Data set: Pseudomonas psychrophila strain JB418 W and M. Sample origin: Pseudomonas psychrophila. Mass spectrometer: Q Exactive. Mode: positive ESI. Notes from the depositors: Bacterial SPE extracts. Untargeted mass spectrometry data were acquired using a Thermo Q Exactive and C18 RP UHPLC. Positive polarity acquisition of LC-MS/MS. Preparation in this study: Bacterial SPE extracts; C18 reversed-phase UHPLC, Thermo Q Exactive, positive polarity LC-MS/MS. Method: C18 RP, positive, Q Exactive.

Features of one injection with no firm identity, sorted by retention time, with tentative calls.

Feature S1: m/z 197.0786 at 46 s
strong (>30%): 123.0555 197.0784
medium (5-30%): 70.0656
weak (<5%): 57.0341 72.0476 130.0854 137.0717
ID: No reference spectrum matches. Formula candidates: C6H9N6O2+ (score 0.38, explains 64%). By mass alone: 123.0555 C6H7N2O+, 57.0341 C3H5O+.

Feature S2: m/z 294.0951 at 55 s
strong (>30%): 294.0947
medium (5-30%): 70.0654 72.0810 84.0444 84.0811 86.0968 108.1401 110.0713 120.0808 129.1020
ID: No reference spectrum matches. Formula candidates: C18H16NOS+ (score 0.52, explains 71%); C12H17NNaO6+ (score 0.18, explains 71%). If right, neutral C18H15NOS, [M+H]+. Assuming C18H16NOS+: fragment formulas: 120.0808 C8H10N+, 84.0444 C4H6NO+, 70.0654 C4H8N+.

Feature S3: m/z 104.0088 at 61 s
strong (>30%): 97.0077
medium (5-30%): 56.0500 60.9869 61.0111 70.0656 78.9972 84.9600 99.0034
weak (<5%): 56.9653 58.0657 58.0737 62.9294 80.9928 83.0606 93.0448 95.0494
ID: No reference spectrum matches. No confident formula.
